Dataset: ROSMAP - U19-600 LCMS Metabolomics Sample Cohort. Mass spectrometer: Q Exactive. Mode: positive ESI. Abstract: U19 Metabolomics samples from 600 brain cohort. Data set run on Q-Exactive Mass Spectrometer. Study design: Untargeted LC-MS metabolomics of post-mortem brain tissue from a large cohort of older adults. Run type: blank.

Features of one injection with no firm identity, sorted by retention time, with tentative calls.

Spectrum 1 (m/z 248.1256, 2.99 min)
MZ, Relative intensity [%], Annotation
79.9198, 5, 
91.8885, 11, 
124.0870, 100, 
125.0903, 17, 
135.8404, 7, 
150.1402, 6, 
156.0137, 6, 
169.1222, 12, C10H17O2+ (loss of C2H2NNaO)
224.9270, 12, 
226.7709, 6, 
243.1938, 7, 
248.1255, 45, C12H19NNaO3+ (precursor)
Best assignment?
Ion formula probably C12H19NNaO3+. Another ion of the same compound would help confirm this. (p = 0.78)

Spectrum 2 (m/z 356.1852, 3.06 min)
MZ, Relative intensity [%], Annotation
74.0467, 5, 
74.0971, 9, C4H12N+
90.9770, 38, 
101.8733, 4, 
128.9841, 6, 
220.9342, 25, 
279.1011, 10, C18H15O3+ (loss of C3H11NO)
287.2707, 5, 
288.9218, 11, 
294.1244, 100, C19H18O3+•
295.0966, 7, 
295.1286, 20, 
310.1194, 43, C19H18O4+•
311.1234, 12, 
325.1431, 51, C20H21O4+ (loss of CH5N)
326.1470, 14, 
346.1547, 5, 
350.6932, 5, 
356.1847, 10, C21H26NO4+ (precursor)
Best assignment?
Ion formula C21H26NO4+; adduct and structure open. A better scan would help confirm this. (p = 0.98)

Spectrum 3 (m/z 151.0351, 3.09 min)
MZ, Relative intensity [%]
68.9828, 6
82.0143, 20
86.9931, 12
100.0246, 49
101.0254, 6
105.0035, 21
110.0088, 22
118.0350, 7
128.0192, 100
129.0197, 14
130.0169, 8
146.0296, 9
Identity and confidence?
Reads as magnesium adduct ion (MgC5H7N2O2+). (p = 0.79)

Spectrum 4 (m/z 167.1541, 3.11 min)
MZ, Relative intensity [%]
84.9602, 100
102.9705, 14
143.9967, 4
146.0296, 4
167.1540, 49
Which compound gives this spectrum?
Ion formula probably C10H19N2+. The call may need more than this one scan. Some main peaks are unassigned, so the spectrum may be mixed.

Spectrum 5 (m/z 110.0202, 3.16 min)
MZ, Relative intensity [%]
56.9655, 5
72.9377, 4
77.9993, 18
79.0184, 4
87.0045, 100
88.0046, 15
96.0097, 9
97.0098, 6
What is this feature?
Reads as magnesium adduct ion (MgC2H4N3O+). A better scan would help confirm this. (p = 0.89)

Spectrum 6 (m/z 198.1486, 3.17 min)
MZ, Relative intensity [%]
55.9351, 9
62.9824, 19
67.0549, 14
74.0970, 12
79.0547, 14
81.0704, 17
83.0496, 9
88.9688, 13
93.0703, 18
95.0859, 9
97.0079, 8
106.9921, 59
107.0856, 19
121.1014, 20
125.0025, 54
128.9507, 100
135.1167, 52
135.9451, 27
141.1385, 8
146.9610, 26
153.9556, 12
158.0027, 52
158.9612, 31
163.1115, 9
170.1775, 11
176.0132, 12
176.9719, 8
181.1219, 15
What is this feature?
Ion formula probably C11H20NO2+. A better scan would help confirm this. Some main peaks are unassigned, so the spectrum may be mixed.

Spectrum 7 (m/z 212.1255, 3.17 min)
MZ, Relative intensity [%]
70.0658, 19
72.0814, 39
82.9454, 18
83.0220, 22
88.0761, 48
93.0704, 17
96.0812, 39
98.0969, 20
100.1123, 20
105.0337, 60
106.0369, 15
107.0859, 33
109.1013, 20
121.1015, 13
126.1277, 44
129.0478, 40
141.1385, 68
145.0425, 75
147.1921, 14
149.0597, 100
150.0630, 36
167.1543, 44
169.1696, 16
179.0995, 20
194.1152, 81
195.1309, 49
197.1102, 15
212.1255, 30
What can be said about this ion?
Losses from the precursor: H2O to 194.1152. Low-mass fragments fit 126.1277 C8H16N+, 100.1123 C6H14N+, 98.0969 C6H12N+, 88.0761 C4H10NO+, 72.0814 C4H10N+, 70.0658 C4H8N+. No confident formula. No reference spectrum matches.

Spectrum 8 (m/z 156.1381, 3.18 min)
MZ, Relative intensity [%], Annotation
57.0706, 18, C4H9+ (loss of C5H9NO)
72.0814, 100, C4H10N+ (loss of C5H8O)
73.0847, 5, 
97.0079, 5, 
106.9922, 12, 
125.0025, 11, 
Annotation?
Likely formula C9H17NO ([M+H]+, ion C9H18NO+). (p = 0.81)

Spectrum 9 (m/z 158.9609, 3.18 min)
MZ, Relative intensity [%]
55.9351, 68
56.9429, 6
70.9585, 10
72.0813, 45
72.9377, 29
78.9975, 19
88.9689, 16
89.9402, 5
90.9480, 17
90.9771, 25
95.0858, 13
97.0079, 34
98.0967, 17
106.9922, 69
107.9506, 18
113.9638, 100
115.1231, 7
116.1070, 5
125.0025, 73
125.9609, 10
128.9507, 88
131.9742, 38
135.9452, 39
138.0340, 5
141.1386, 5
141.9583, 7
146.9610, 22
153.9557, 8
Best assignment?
Reads as inorganic or metal-containing ion. (p = 0.80)

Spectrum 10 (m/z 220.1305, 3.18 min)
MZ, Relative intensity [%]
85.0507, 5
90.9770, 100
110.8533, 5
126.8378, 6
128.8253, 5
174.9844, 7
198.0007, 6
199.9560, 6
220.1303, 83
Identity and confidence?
Reads as inorganic or metal-containing ion. (p = 0.80)

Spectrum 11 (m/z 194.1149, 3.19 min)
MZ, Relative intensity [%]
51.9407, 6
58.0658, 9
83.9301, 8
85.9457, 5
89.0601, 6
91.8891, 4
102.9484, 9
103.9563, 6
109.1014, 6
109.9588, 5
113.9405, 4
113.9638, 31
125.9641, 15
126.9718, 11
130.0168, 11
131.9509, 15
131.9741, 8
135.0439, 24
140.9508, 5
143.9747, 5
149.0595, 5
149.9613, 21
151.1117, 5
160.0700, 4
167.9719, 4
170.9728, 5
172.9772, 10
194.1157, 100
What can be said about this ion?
Reads as inorganic or metal-containing ion. A better scan would help confirm this. (p = 0.77)

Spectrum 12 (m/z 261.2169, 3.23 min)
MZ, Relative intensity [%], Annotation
80.9484, 9, 
90.9770, 17, 
97.0652, 5, C6H9O+ (loss of C7H20N2O2)
99.0809, 5, C6H11O+ (loss of C7H18N2O2)
135.1166, 12, C10H15+ (loss of C3H14N2O3)
144.9746, 5, 
152.1431, 12, C10H18N+ (loss of C3H11NO3)
163.1111, 5, 
180.1382, 10, C11H18NO+ (loss of C2H11NO2)
181.1221, 8, 
184.2240, 6, 
191.1062, 10, 
198.1485, 100, C11H20NO2+ (loss of C2H9NO)
199.1522, 12, 
207.0302, 5, 
216.1593, 13, C11H22NO3+ (loss of C2H7N)
218.8755, 4, 
220.1304, 7, 
244.1191, 6, 
Annotation?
Ion formula probably C13H29N2O3+. Another ion of the same compound would help confirm this. (p = 0.80)

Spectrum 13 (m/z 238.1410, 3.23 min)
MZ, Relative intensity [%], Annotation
90.9770, 8, 
121.1012, 9, C9H13+ (loss of C2H8NNaO3)
123.0804, 12, C8H11O+ (loss of C3H10NNaO2)
198.0012, 7, 
238.1410, 100, C11H21NNaO3+ (precursor)
What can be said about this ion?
Likely formula C11H21NO3 ([M+Na]+, ion C11H21NNaO3+). Another ion of the same compound would help confirm this. (p = 0.82)

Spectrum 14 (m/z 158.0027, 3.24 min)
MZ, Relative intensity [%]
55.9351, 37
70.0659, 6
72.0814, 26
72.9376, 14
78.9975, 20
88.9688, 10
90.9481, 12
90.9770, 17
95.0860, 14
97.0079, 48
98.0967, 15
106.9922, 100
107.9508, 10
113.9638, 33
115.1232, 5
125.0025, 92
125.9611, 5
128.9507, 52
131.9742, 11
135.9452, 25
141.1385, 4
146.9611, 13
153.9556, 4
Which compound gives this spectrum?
No confident formula. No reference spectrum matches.

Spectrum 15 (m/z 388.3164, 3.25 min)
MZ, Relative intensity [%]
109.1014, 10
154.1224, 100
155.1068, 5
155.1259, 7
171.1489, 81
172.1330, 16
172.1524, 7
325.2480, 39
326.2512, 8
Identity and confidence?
Low-mass fragments fit 155.1068 C9H15O2+, 109.1014 C8H13+. Tentative formulas, best first: C20H42N3O4+ 0.10. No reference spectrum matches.
